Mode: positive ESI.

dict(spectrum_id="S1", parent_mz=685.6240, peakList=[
    (105.0692,8,"C8H9+"),
    (117.0709,1),
    (122.0932,1),
    (131.0860,3),
    (143.0833,1),
    (145.0996,2),
    (173.1329,1),
    (201.1646,1),
    (216.1840,1),
    (286.2095,1),
    (300.2317,1),
    (353.2864,1),
    (355.2999,5,"C25H39O+"),
    (356.3037,1),
    (384.2680,1),
    (384.3258,68,"C26H42NO+"),
    (385.3294,18),
    (386.3414,100,"C26H44NO+"),
    (387.3451,31),
    (388.3461,3),
    (401.3527,22,"C26H45N2O+"),
    (402.3544,6),
    (403.3684,23,"C26H47N2O+"),
    (404.3707,6),
    (405.3728,1),
    (561.4953,2),
    (667.6147,22,"C44H79N2O2+ (loss of H2O)"),
    (668.6203,10),
    (669.6208,2),
    (682.7876,4),
    (683.1263,2),
    (683.4752,6),
    (683.9835,4)
])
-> Ion formula probably C44H81N2O3+. Eluted at 663 s.
Structure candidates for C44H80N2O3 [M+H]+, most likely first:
- CCCCCCCCCCCCCCCCCC(=O)NCc1cccc(CNC(=O)CCCCCCCCCCC(O)CCCCCC)c1 (26%)
- something else (74%)

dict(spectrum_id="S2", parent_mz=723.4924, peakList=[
    (95.0851,2),
    (97.1001,2),
    (123.1159,3),
    (148.9970,100,"C2H7NaO4P+"),
    (150.0004,4),
    (167.0072,7,"C2H9NaO5P+"),
    (216.0020,2),
    (239.2392,2),
    (263.2328,2),
    (415.2191,2),
    (443.2506,5,"C21H41NaO6P+"),
    (461.2627,3),
    (467.2527,13,"C23H41NaO6P+"),
    (468.2589,3),
    (575.5043,39),
    (576.5065,16),
    (577.5074,3),
    (595.4645,2),
    (597.4835,58),
    (598.4880,25),
    (599.4934,5),
    (601.5191,3),
    (615.4924,4),
    (616.5002,2),
    (685.4338,7),
    (686.4455,4),
    (721.4885,5),
    (723.4921,78)
])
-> [M+Na]+ of C39H73O8P; a weak lead is CCCCCC=CCC=CCCCCCCCC(=O)OCC(COP(=O)(O)OCC)OC(=O)CCCCCCCCCCCCCCC or something close to it. Class: Glycerophospholipids. Eluted at 738 s.
Structure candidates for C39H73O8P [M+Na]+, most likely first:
- 1-palmitoyl-2-linoleoyl-glycero-3-phosphoethanol, CCCCCC=CCC=CCCCCCCCC(=O)OC(COC(=O)CCCCCCCCCCCCCCC)COP(=O)(O)OCC (30%)
- CCCCCC=CCC=CCCCCCCCC(=O)OCC(COP(=O)(O)OCC)OC(=O)CCCCCCCCCCCCCCC (20%)
- CCCCCC=CCC=CCCCCCCCC(=O)OC(COC(=O)C(C)CCCCCCCCCCCCC)COP(=O)(O)OCC (4%)
- something else (46%)

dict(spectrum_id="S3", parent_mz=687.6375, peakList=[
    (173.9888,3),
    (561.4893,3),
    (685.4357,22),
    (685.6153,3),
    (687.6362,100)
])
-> The ion is C42H84N2NaO3+. Another ion of the same compound would help confirm this. Eluted at 681 s.

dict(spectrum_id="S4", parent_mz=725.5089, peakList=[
    (95.0833,6),
    (109.1048,4),
    (123.1168,7,"C9H15+"),
    (135.1132,4),
    (148.9958,17),
    (149.1349,5),
    (155.0079,4),
    (183.0401,6,"C5H12O5P+"),
    (263.2365,16,"C18H31O+"),
    (264.2378,4),
    (319.2673,5),
    (337.2711,13,"C21H37O3+"),
    (575.5126,4),
    (596.4714,10),
    (597.4869,22),
    (598.4897,8),
    (599.5017,100,"C39H67O4+"),
    (600.5085,44),
    (601.5112,5),
    (603.5384,10,"C39H71O4+"),
    (685.4327,6),
    (722.4834,17),
    (723.4875,12),
    (725.5113,7,"C41H74O8P+ precursor")
])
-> Ion C41H74O8P+, likely [M+H]+ of C41H73O8P; structure open. Class: Glycerophospholipids. Eluted at 645 s.
Structure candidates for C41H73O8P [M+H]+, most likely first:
- CCCCCC=CCC=CCCCCCCCC(=O)OCC(COP(=O)(O)OCC)OC(=O)CCCCCCCC=CCC=CCCCCC (30%)
- CCC=CCC=CCC=CCCCCCCCCCC(=O)OC(COC(=O)CCCCCCCC=CCCCCCC)COP(=O)(O)OCC (7%)
- CCCCC=CCC=CCCCCCCCC(=O)OCC(COP(=O)(O)OCC)OC(=O)CCCCCCCC=CCC=CCCCCCC (3%)
- something else (60%)

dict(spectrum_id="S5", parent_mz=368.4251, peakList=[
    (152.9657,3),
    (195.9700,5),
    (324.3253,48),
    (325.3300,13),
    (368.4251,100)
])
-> Ion formula probably C25H54N+. Eluted at 768 s.

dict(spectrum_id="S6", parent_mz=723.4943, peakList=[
    (121.0988,3),
    (137.1292,4),
    (148.9966,100,"C2H7NaO4P+"),
    (167.0070,7,"C2H9NaO5P+"),
    (183.0402,5),
    (263.2363,5),
    (443.2529,10),
    (467.2543,12,"C23H41NaO6P+"),
    (573.4820,3),
    (575.5065,29,"C37H67O4+"),
    (576.5090,10),
    (577.5091,5),
    (595.4722,7),
    (596.4686,3),
    (597.4845,55),
    (598.4868,23),
    (599.4967,15),
    (600.5123,4),
    (685.4297,10),
    (686.4421,4),
    (720.4642,4),
    (720.5107,6),
    (721.0303,3),
    (721.4843,12),
    (721.8259,3),
    (723.4942,74,"C39H73NaO8P+ precursor")
])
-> [M+Na]+ of C39H73O8P; a weak lead is CCCCCC=CCC=CCCCCCCCC(=O)OCC(COP(=O)(O)OCC)OC(=O)CCCCCCCCCCCCCCC or something close to it. Class: Glycerophospholipids. Eluted at 697 s.
Structure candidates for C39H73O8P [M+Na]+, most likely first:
- 1-palmitoyl-2-linoleoyl-glycero-3-phosphoethanol, CCCCCC=CCC=CCCCCCCCC(=O)OC(COC(=O)CCCCCCCCCCCCCCC)COP(=O)(O)OCC (30%)
- CCCCCC=CCC=CCCCCCCCC(=O)OCC(COP(=O)(O)OCC)OC(=O)CCCCCCCCCCCCCCC (20%)
- CCCCCC=CCC=CCCCCCCCC(=O)OC(COC(=O)C(C)CCCCCCCCCCCCC)COP(=O)(O)OCC (4%)
- something else (46%)

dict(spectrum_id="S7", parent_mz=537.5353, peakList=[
    (281.2946,12,"C18H37N2+"),
    (282.2791,100,"C18H36NO+"),
    (283.2817,19),
    (284.2852,2),
    (299.3044,19,"C18H39N2O+"),
    (300.3095,5),
    (310.3072,1),
    (537.5348,4,"C34H69N2O2+ precursor")
])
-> [M+H]+ of C34H68N2O2; a weak lead is N-[2-(hexadecanoylamino)ethyl]hexadecanamide, CCCCCCCCCCCCCCCC(=O)NCCNC(=O)CCCCCCCCCCCCCCC or something close to it. Class: Fatty Acyls. Eluted at 719 s.
Structure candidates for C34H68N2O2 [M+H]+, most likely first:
- N-[2-(hexadecanoylamino)ethyl]hexadecanamide, CCCCCCCCCCCCCCCC(=O)NCCNC(=O)CCCCCCCCCCCCCCC (68%)
- something else (32%)

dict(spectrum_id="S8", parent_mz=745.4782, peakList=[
    (95.0851,2,"C7H11+"),
    (148.9970,22,"C2H7NaO4P+"),
    (170.9809,5,"C4H5NaO4P+"),
    (173.9908,2),
    (301.2116,11,"C18H30NaO2+"),
    (325.2078,5),
    (443.2535,4),
    (465.2352,4,"C23H39NaO6P+"),
    (467.2532,11),
    (489.2361,14,"C25H39NaO6P+"),
    (490.2421,4),
    (601.5206,9),
    (602.5231,2),
    (621.4916,5),
    (622.4865,3),
    (623.4988,12,"C39H68NaO4+"),
    (743.4577,3),
    (745.4770,100,"C41H71NaO8P+ precursor")
])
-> Ion formula probably C41H71NaO8P+. The call may need more than this one scan. Eluted at 774 s.
Structure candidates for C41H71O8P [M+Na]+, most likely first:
- CCC=CCC=CCC=CCCCCCCCC(=O)OC(COC(=O)CCCCCCCC=CCC=CCCCCC)COP(=O)(O)OCC (19%)
- something else (81%)

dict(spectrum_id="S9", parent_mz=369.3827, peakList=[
    (203.0513,4),
    (324.3259,100,"C21H42NO+ (loss of C2H7N)"),
    (325.3282,18),
    (369.3878,19)
])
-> Ion C23H49N2O+, likely [M+H]+ of C23H48N2O; structure open. Eluted at 641 s.
Structure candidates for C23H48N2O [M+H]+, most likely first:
- Stearamidopropyl dimethylamine, CCCCCCCCCCCCCCCCCC(=O)NCCCN(C)C (30%)
- N-[3-(dimethylamino)propyl]-16-methylheptadecanamide, CC(C)CCCCCCCCCCCCCCC(=O)NCCCN(C)C (29%)
- N-[1-(dimethylamino)propan-2-yl]octadecanamide, CCCCCCCCCCCCCCCCCC(=O)NC(C)CN(C)C (4%)
- something else (37%)

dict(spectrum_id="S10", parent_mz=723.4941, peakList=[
    (81.0711,2),
    (95.0854,4),
    (107.0855,2),
    (109.1011,2),
    (137.1337,2),
    (148.9960,100,"C2H7NaO4P+"),
    (167.0084,6,"C2H9NaO5P+"),
    (263.2367,3),
    (415.2277,2),
    (443.2517,5),
    (444.2578,2),
    (461.2612,5,"C21H43NaO7P+"),
    (467.2539,12,"C23H41NaO6P+"),
    (468.2537,3),
    (575.5050,42,"C37H67O4+"),
    (576.5079,15),
    (577.5141,4),
    (597.4857,53),
    (598.4877,21),
    (599.4796,4),
    (615.4949,3),
    (616.4977,2),
    (685.4340,8),
    (686.4560,2),
    (721.4803,2),
    (723.4919,79,"C39H73NaO8P+ precursor")
])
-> [M+Na]+ of C39H73O8P; a weak lead is CCCCCC=CCC=CCCCCCCCC(=O)OCC(COP(=O)(O)OCC)OC(=O)CCCCCCCCCCCCCCC or something close to it. Class: Glycerophospholipids. Eluted at 769 s.
Structure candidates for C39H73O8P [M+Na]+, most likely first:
- 1-palmitoyl-2-linoleoyl-glycero-3-phosphoethanol, CCCCCC=CCC=CCCCCCCCC(=O)OC(COC(=O)CCCCCCCCCCCCCCC)COP(=O)(O)OCC (30%)
- CCCCCC=CCC=CCCCCCCCC(=O)OCC(COP(=O)(O)OCC)OC(=O)CCCCCCCCCCCCCCC (20%)
- CCCCCC=CCC=CCCCCCCCC(=O)OC(COC(=O)C(C)CCCCCCCCCCCCC)COP(=O)(O)OCC (4%)
- something else (46%)

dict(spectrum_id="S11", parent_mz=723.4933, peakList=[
    (120.9673,5,"C2H2O4P+"),
    (148.9966,100,"C2H7NaO4P+"),
    (167.0081,13,"C2H9NaO5P+"),
    (443.2498,5,"C21H41NaO6P+"),
    (467.2583,7),
    (573.4885,5),
    (575.5034,25),
    (576.5084,8),
    (577.5112,5),
    (595.4660,14),
    (597.4851,55),
    (598.4926,28),
    (599.5031,20,"C37H68NaO4+"),
    (685.4349,15),
    (686.4448,5),
    (720.0062,7),
    (720.5054,4),
    (721.4296,8),
    (721.4796,24),
    (721.8123,13),
    (723.4945,59,"C39H73NaO8P+ precursor")
])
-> [M+Na]+ of C39H73O8P; a weak lead is CCCCCC=CCC=CCCCCCCCC(=O)OCC(COP(=O)(O)OCC)OC(=O)CCCCCCCCCCCCCCC or something close to it. Class: Glycerophospholipids. Eluted at 695 s.
Structure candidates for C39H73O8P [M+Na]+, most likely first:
- 1-palmitoyl-2-linoleoyl-glycero-3-phosphoethanol, CCCCCC=CCC=CCCCCCCCC(=O)OC(COC(=O)CCCCCCCCCCCCCCC)COP(=O)(O)OCC (30%)
- CCCCCC=CCC=CCCCCCCCC(=O)OCC(COP(=O)(O)OCC)OC(=O)CCCCCCCCCCCCCCC (20%)
- CCCCCC=CCC=CCCCCCCCC(=O)OC(COC(=O)C(C)CCCCCCCCCCCCC)COP(=O)(O)OCC (4%)
- something else (46%)

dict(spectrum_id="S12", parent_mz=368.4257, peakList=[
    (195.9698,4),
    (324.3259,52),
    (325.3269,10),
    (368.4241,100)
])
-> Ion formula probably C25H54N+. Eluted at 738 s.

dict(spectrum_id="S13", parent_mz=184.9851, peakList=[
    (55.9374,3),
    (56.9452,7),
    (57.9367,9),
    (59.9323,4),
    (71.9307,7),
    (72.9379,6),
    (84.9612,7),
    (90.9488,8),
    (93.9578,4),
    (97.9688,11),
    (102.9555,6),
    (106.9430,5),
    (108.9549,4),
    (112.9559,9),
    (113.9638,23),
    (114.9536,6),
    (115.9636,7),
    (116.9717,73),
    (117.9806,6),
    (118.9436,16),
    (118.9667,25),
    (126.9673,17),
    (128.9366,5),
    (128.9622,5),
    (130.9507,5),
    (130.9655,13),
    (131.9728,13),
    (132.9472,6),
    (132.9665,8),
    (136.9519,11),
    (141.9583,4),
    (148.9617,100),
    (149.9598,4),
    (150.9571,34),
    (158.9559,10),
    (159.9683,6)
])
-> Likely inorganic or metal-containing ion. Eluted at 795 s.

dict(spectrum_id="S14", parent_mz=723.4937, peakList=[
    (81.0675,2),
    (123.1125,2),
    (148.9969,100,"C2H7NaO4P+"),
    (149.9989,2),
    (167.0094,5),
    (239.2397,5),
    (443.2498,7,"C21H41NaO6P+"),
    (444.2525,2),
    (467.2529,9,"C23H41NaO6P+"),
    (468.2571,3),
    (495.2753,3),
    (551.3307,4),
    (573.4957,3),
    (575.5046,40),
    (576.5071,18),
    (577.5144,8),
    (595.4720,4),
    (597.4861,72),
    (598.4887,31),
    (599.4946,10),
    (600.5029,2),
    (607.3989,5),
    (615.5038,4),
    (685.4368,55),
    (686.4388,14),
    (721.4752,6),
    (723.4941,91,"C39H73NaO8P+ precursor")
])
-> [M+Na]+ of C39H73O8P; a weak lead is 1-palmitoyl-2-linoleoyl-glycero-3-phosphoethanol, CCCCCC=CCC=CCCCCCCCC(=O)OC(COC(=O)CCCCCCCCCCCCCCC)COP(=O)(O)OCC or something close to it. Eluted at 704 s.
Structure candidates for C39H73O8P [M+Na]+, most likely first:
- 1-palmitoyl-2-linoleoyl-glycero-3-phosphoethanol, CCCCCC=CCC=CCCCCCCCC(=O)OC(COC(=O)CCCCCCCCCCCCCCC)COP(=O)(O)OCC (53%)
- CCCCCC=CCC=CCCCCCCCC(=O)OCC(COP(=O)(O)OCC)OC(=O)CCCCCCCCCCCCCCC (6%)
- something else (41%)

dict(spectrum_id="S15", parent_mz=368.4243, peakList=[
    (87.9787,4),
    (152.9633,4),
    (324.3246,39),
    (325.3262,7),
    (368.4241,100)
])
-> Ion formula probably C25H54N+. Eluted at 770 s.

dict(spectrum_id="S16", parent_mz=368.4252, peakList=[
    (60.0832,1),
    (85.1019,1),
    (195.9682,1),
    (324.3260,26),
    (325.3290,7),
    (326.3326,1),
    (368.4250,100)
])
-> Ion formula probably C25H54N+. A better scan would help confirm this. Eluted at 778 s.

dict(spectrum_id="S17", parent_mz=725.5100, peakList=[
    (95.0844,5,"C7H11+"),
    (109.1027,10),
    (123.1152,6),
    (135.1177,6,"C10H15+"),
    (137.1324,4,"C10H17+"),
    (148.9971,21),
    (163.1502,6),
    (183.0408,15,"C5H12O5P+"),
    (201.0513,5,"C5H14O6P+"),
    (245.2246,7,"C18H29+"),
    (246.2246,4),
    (263.2354,8,"C18H31O+"),
    (264.2425,5),
    (337.2734,11,"C21H37O3+"),
    (574.5008,5),
    (596.4783,8),
    (597.4850,24),
    (598.4927,12),
    (599.5036,100,"C39H67O4+"),
    (600.5056,57),
    (601.5143,7),
    (603.5366,11,"C39H71O4+"),
    (685.4418,8),
    (722.4830,14),
    (723.4823,15),
    (723.6011,7),
    (725.5071,6,"C41H74O8P+ precursor")
])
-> Ion C41H74O8P+, likely [M+H]+ of C41H73O8P; structure open. Eluted at 647 s.
Structure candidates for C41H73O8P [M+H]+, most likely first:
- CCCCCC=CCC=CCCCCCCCC(=O)OCC(COP(=O)(O)OCC)OC(=O)CCCCCCCC=CCC=CCCCCC (30%)
- CCC=CCC=CCC=CCCCCCCCCCC(=O)OC(COC(=O)CCCCCCCC=CCCCCCC)COP(=O)(O)OCC (7%)
- CCCCC=CCC=CCCCCCCCC(=O)OCC(COP(=O)(O)OCC)OC(=O)CCCCCCCC=CCC=CCCCCCC (3%)
- something else (60%)

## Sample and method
Source given for the study: food metagenome
Acquired on: maXis
Preparation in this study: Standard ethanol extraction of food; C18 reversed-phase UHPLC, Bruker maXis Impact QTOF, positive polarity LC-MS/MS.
Method: C18 UHPLC, positive mode, maXis Impact
Material: Tomatoes_raw
Extract: ethanol
Data set: GFOP - Food - plate26 fruit/veg mixed
Accession: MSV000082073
